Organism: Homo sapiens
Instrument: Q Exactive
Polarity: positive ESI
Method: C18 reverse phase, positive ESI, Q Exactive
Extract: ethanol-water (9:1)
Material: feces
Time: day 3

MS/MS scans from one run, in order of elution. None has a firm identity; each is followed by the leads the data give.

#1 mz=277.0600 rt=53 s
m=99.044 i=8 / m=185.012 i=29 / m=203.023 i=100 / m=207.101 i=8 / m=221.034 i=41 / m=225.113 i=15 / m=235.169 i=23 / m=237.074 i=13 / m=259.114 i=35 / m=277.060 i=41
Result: No confident formula. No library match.

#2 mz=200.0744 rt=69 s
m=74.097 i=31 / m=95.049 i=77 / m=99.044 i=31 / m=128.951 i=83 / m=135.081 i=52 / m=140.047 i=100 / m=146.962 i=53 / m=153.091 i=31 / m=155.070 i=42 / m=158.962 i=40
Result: Low-mass fragments fit 74.097 C4H12N+. No confident formula. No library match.

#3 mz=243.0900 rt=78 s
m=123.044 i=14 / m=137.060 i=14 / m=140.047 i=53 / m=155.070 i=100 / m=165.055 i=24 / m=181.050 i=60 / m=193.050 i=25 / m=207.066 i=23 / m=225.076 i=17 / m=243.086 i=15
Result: No confident formula. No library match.

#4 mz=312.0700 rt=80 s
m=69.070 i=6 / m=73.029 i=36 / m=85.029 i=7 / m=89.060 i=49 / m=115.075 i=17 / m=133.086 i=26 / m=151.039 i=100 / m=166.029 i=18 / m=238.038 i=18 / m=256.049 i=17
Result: Low-mass fragments fit 89.060 C4H9O2+, 85.029 C4H5O2+, 73.029 C3H5O2+, 69.070 C5H9+. Possible markers: 89.060 (polyethylene glycol unit). Candidate ion formulas, none certain: C13H14NO8+ (76% of fragment height); C11H15NNaO8+ (76% of fragment height). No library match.

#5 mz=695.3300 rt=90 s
m=84.045 i=17 C4H6NO+ / m=116.071 i=100 C5H10NO2+ / m=126.055 i=79 C6H8NO2+ / m=138.055 i=38 C7H8NO2+ / m=144.066 i=26 C6H10NO3+ / m=186.076 i=52 C8H12NO4+ / m=187.144 i=33 C9H19N2O2+ / m=204.086 i=57 C8H14NO5+ / m=215.139 i=39 C10H19N2O3+ / m=366.139 i=29
Result: Ion C29H51N4O15+, likely [M+H]+ of C29H50N4O15; structure open.

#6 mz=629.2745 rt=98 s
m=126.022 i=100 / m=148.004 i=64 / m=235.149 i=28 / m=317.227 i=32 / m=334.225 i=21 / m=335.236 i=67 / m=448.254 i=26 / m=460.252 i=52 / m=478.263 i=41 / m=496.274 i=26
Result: No confident formula. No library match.

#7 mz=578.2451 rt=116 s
m=89.060 i=20 C4H9O2+ / m=126.022 i=100 C2H8NO3S+ / m=159.117 i=19 C12H15+ / m=208.064 i=20 C7H14NO4S+ / m=209.133 i=33 C16H17+ / m=227.144 i=29 C16H19O+ / m=319.242 i=55 C24H31+ / m=337.252 i=68 C24H33O+ / m=462.268 i=57 C22H40NO9+ / m=463.272 i=19
Result: Tentatively 3-Sulfocholyltaurine, CC(CCC(=O)NCCS(=O)(=O)O)C1CCC2C3C(O)CC4CC(OS(=O)(=O)O)CCC4(C)C3CC(O)C12C or a related isomer (C26H45NO10S2, [M+H-H2O]+). Class: Steroids and steroid derivatives.
Candidates, with the chance of each: 3-Sulfocholyltaurine, CC(CCC(=O)NCCS(=O)(=O)O)C1CCC2C3C(O)CC4CC(OS(=O)(=O)O)CCC4(C)C3CC(O)C12C as [M+H-H2O]+: 0.20; CC(CCC(=O)NCCS(=O)(=O)O)C1CCC2C3C(OS(=O)(=O)O)CC4CC(O)CCC4(C)C3CC(O)C12C as [M+H-H2O]+: 0.07; CC(CCC(=O)NCCS(=O)(=O)O)C1CCC2C3C(O)C=C4CC(OS(=O)(=O)O)CCC4(C)C3CCC12C as [M+H]+: 0.06; other: 0.67

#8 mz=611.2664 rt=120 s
m=126.022 i=100 C2H8NO3S+ / m=317.227 i=13 / m=335.237 i=36 / m=336.239 i=10 / m=353.248 i=15 / m=448.252 i=12 C25H38NO4S+ / m=460.252 i=18 C23H40O7S+• / m=466.262 i=13 C25H40NO5S+ / m=478.262 i=18 / m=496.272 i=20
Result: Ion C26H47N2O10S2+, likely [M+NH4]+ of C26H43NO10S2; structure open. Class: Steroids and steroid derivatives.
Candidates for C26H43NO10S2 [M+NH4]+, with the chance of each: CC(CCC(=O)NCCS(=O)(=O)O)C1CCC2C3C(=O)CC4CC(OS(=O)(=O)O)CCC4(C)C3CC(O)C12C (in silico): 0.12; other: 0.88

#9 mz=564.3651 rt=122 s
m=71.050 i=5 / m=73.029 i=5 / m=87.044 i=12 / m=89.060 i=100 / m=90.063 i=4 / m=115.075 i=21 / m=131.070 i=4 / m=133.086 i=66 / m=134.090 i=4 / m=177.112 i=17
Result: Low-mass fragments fit 89.060 C4H9O2+, 87.044 C4H7O2+. Possible markers: 89.060 (polyethylene glycol unit). Candidate ion formulas, none certain: C28H55NO8P+ (87% of fragment height); C30H50N3O7+ (90% of fragment height). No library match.

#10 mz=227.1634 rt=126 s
m=71.050 i=22 C4H7O+ / m=99.081 i=16 C6H11O+ / m=109.101 i=19 C8H13+ / m=121.029 i=62 / m=123.081 i=50 C8H11O+ / m=133.101 i=19 C10H13+ loss of C3H10O3 / m=151.112 i=36 C10H15O+ loss of C3H8O2 / m=165.055 i=100 / m=191.143 i=15 C13H19O+ loss of 2 H2O / m=209.154 i=32 C13H21O2+ loss of H2O
Result: Ion C13H23O3+, likely [M+H]+ of C13H22O3; structure open.

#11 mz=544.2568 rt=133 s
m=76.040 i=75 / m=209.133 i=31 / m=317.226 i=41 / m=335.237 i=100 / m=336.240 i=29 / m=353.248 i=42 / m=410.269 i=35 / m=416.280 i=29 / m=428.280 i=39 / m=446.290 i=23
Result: Candidate ion formulas, none certain: C26H42NO9S+ (100% of fragment height); C29H38NO9+ (96% of fragment height). Assuming C26H42NO9S+: assigned ions: 446.290 C26H40NO5+, 416.280 C25H38NO4+, 353.248 C24H33O2+, 335.237 C24H31O+, 317.226 C24H29+, 209.133 C16H17+, 76.040 C2H6NO2+. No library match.

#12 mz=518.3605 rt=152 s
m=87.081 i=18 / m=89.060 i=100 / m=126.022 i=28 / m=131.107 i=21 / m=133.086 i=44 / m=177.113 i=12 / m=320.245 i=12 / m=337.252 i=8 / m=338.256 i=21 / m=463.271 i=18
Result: Low-mass fragments fit 89.060 C4H9O2+, 87.081 C5H11O+. Possible markers: 89.060 (polyethylene glycol unit). No confident formula. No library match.

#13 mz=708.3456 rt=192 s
m=81.034 i=80 C5H5O+ / m=81.070 i=51 C6H9+ / m=83.049 i=49 C5H7O+ / m=93.070 i=43 C7H9+ / m=95.049 i=100 C6H7O+ / m=109.065 i=65 C7H9O+ / m=131.086 i=56 C10H11+ / m=253.160 i=57 C18H21O+ / m=271.169 i=42 C18H23O2+ / m=313.179 i=42 C20H25O3+
Result: Ion C32H54NO16+, likely [M+NH4]+ of C32H50O16; structure open.

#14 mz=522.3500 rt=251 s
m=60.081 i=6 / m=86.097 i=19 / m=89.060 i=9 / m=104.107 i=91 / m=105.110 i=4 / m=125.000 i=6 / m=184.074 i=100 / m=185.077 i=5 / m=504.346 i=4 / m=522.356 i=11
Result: Low-mass fragments fit 104.107 C5H14NO+, 89.060 C4H9O2+, 86.097 C5H12N+, 60.081 C3H10N+. Possible markers: 104.107 (choline). No confident formula. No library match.

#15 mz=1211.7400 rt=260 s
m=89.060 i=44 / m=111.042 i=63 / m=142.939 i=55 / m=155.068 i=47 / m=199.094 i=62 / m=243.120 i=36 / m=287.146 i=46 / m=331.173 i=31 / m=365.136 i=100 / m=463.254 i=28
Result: Low-mass fragments fit 89.060 C4H9O2+. Possible markers: 89.060 (polyethylene glycol unit). No confident formula. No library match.

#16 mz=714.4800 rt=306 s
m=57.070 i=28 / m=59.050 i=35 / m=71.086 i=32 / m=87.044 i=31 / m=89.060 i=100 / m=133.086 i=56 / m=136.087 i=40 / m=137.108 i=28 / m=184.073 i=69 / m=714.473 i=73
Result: Low-mass fragments fit 137.108 C8H13N2+, 89.060 C4H9O2+, 87.044 C4H7O2+, 71.086 C5H11+, 59.050 C3H7O+, 57.070 C4H9+. Possible markers: 89.060 (polyethylene glycol unit). No confident formula. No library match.

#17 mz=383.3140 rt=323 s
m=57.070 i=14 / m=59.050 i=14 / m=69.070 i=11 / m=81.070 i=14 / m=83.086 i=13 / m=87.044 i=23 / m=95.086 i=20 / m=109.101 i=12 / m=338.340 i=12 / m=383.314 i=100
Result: Low-mass fragments fit 109.101 C8H13+, 95.086 C7H11+, 87.044 C4H7O2+, 83.086 C6H11+, 81.070 C6H9+, 69.070 C5H9+, 59.050 C3H7O+, 57.070 C4H9+. No confident formula. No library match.

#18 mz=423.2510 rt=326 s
m=57.070 i=10 C4H9+ / m=71.086 i=7 C5H11+ / m=73.029 i=7 C3H5O2+ / m=89.060 i=12 C4H9O2+ / m=133.086 i=6 C6H13O3+ / m=152.995 i=16 C3H6O5P+ / m=162.979 i=18 C4H4O5P+ / m=180.990 i=100 C4H6O6P+ / m=195.123 i=8 / m=237.053 i=11 C8H14O6P+
Result: Ion formula probably C20H40O7P+.
Candidates for C20H39O7P [M+H]+, with the chance of each: (1,4-dioctoxy-1,4-dioxobutan-2-yl)phosphonic acid, CCCCCCCCOC(=O)CC(C(=O)OCCCCCCCC)P(=O)(O)O: 0.13; dibutyl 2-dibutoxyphosphorylbutanedioate, CCCCOC(=O)CC(C(=O)OCCCC)P(=O)(OCCCC)OCCCC: 0.09; other: 0.78

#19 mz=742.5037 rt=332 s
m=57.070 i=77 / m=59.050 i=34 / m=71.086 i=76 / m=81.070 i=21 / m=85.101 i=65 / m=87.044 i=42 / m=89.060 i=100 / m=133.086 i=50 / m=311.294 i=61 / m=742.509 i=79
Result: Low-mass fragments fit 89.060 C4H9O2+, 87.044 C4H7O2+, 85.101 C6H13+, 81.070 C6H9+, 71.086 C5H11+, 59.050 C3H7O+, 57.070 C4H9+. Possible markers: 89.060 (polyethylene glycol unit). No confident formula. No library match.

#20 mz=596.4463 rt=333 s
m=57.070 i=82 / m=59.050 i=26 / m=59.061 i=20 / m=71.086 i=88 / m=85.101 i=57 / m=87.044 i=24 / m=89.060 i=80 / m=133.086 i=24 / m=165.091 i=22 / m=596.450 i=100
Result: Low-mass fragments fit 89.060 C4H9O2+, 87.044 C4H7O2+, 85.101 C6H13+, 71.086 C5H11+, 59.061 C2H7N2+, 59.050 C3H7O+, 57.070 C4H9+. Possible markers: 89.060 (polyethylene glycol unit). No confident formula. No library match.

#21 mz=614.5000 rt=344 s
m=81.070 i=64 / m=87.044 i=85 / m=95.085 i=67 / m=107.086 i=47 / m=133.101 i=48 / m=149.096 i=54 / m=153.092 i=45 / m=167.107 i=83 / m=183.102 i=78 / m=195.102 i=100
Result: Candidate ion formulas, none certain: C35H68NO7+ (100% of fragment height). Assuming C35H68NO7+: assigned ions: 195.102 C11H15O3+, 183.102 C10H15O3+, 167.107 C10H15O2+, 153.092 C9H13O2+, 149.096 C10H13O+, 133.101 C10H13+, 107.086 C8H11+, 95.085 C7H11+, 87.044 C4H7O2+, 81.070 C6H9+. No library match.

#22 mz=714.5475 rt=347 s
m=57.034 i=11 C3H5O+ / m=57.070 i=10 C4H9+ / m=59.050 i=53 C3H7O+ / m=81.070 i=12 C6H9+ / m=87.044 i=12 C4H7O2+ / m=101.060 i=65 C5H9O2+ / m=117.091 i=12 C6H13O2+ / m=250.252 i=12 C17H32N+ / m=262.253 i=100 C18H32N+ / m=263.255 i=20
Result: Tentatively the lipid HexCer 34:2;O3 (C40H75NO9, [M+H]+).

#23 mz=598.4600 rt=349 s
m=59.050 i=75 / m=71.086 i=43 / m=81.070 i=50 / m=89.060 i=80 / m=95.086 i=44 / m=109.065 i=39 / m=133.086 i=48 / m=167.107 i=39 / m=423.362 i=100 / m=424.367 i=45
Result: Low-mass fragments fit 109.065 C7H9O+, 95.086 C7H11+, 89.060 C4H9O2+, 81.070 C6H9+, 71.086 C5H11+, 59.050 C3H7O+. Possible markers: 89.060 (polyethylene glycol unit). No confident formula. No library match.

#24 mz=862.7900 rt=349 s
m=69.070 i=86 C5H9+ / m=81.070 i=71 C6H9+ / m=83.086 i=77 C6H11+ / m=95.086 i=79 C7H11+ / m=97.101 i=100 C7H13+ / m=109.101 i=49 C8H13+ / m=111.117 i=50 C8H15+ / m=245.226 i=61 C18H29+ / m=263.237 i=93 C18H31O+ / m=265.253 i=41 C18H33O+
Result: Ion formula probably C54H104NO6+.

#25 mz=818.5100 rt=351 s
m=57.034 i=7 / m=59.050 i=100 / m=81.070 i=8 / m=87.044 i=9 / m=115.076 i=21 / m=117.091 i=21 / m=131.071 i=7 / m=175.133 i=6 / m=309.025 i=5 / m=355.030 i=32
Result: Low-mass fragments fit 131.071 C6H11O3+, 87.044 C4H7O2+, 81.070 C6H9+, 59.050 C3H7O+, 57.034 C3H5O+. No confident formula. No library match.

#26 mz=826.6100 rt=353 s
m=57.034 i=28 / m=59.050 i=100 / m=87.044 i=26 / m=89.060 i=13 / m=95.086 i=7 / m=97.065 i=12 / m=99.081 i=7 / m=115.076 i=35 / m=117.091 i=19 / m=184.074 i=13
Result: Low-mass fragments fit 97.065 C6H9O+, 95.086 C7H11+, 89.060 C4H9O2+, 87.044 C4H7O2+, 59.050 C3H7O+, 57.034 C3H5O+. No confident formula. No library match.

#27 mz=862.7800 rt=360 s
m=57.070 i=31 C4H9+ / m=69.070 i=64 C5H9+ / m=81.070 i=45 C6H9+ / m=83.086 i=65 C6H11+ / m=95.086 i=46 C7H11+ / m=97.101 i=67 C7H13+ / m=111.117 i=32 C8H15+ / m=245.227 i=53 C18H29+ / m=263.237 i=71 C18H31O+ / m=264.268 i=100 C18H34N+
Result: Ion formula probably C54H104NO6+.

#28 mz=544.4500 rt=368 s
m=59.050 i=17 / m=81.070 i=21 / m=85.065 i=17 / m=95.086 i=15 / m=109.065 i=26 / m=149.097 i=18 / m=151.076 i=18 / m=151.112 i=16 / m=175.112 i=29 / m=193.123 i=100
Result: Low-mass fragments fit 151.112 C10H15O+, 151.076 C9H11O2+, 149.097 C10H13O+, 109.065 C7H9O+, 95.086 C7H11+, 81.070 C6H9+, 59.050 C3H7O+. Candidate ion formulas, none certain: C31H63NO4P+ (100% of fragment height). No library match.

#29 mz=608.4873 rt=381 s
m=57.034 i=24 C3H5O+ / m=59.050 i=100 C3H7O+ / m=81.070 i=4 C6H9+ / m=87.044 i=25 C4H7O2+ / m=115.076 i=14 C6H11O2+ / m=117.091 i=24 C6H13O2+ / m=131.070 i=11 C6H11O3+ / m=171.102 i=5 C9H15O3+ / m=175.133 i=5 C9H19O3+ / m=608.488 i=56 C34H67NNaO6+ precursor
Result: Ion formula probably C34H67NNaO6+. Another ion of the same compound would help confirm this.

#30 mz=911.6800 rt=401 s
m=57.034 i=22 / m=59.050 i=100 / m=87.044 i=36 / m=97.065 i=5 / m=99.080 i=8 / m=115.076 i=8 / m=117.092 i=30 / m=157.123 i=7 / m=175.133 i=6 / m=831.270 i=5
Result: Low-mass fragments fit 157.123 C9H17O2+, 117.092 C6H13O2+, 115.076 C6H11O2+, 87.044 C4H7O2+, 59.050 C3H7O+, 57.034 C3H5O+. No confident formula. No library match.

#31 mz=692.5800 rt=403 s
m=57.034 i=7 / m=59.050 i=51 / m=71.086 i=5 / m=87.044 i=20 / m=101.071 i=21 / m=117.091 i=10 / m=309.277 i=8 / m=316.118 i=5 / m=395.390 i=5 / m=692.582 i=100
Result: Low-mass fragments fit 101.071 C4H9N2O+, 87.044 C4H7O2+, 71.086 C5H11+, 59.050 C3H7O+, 57.034 C3H5O+. No confident formula. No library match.

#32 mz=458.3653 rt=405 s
m=69.070 i=10 C5H9+ / m=81.070 i=10 C6H9+ / m=83.086 i=10 C6H11+ / m=93.070 i=7 C7H9+ / m=95.086 i=24 C7H11+ / m=109.101 i=11 C8H13+ / m=131.085 i=8 C10H11+ / m=147.117 i=7 C11H15+ / m=159.118 i=9 C12H15+ / m=458.365 i=100 C29H48NO3+ precursor
Result: Ion formula probably C29H48NO3+. This scan alone may not settle the call.

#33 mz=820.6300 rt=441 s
m=57.034 i=32 C3H5O+ / m=59.050 i=100 C3H7O+ / m=87.044 i=13 C4H7O2+ / m=95.086 i=8 C7H11+ / m=99.081 i=7 C6H11O+ / m=115.075 i=9 C6H11O2+ / m=117.091 i=25 C6H13O2+ / m=631.221 i=6 / m=692.858 i=7 / m=820.629 i=8 C46H87NNaO9+ precursor
Result: Tentatively the lipid HexCer 40:2;O3 (C46H87NO9, [M+Na]+). Another ion of the same compound would help confirm this.

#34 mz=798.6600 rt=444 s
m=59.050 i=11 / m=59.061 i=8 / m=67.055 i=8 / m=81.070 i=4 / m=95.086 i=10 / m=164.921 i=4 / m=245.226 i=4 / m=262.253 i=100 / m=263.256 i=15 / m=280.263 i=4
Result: Low-mass fragments fit 95.086 C7H11+, 67.055 C5H7+, 59.061 C2H7N2+, 59.050 C3H7O+. No confident formula. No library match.
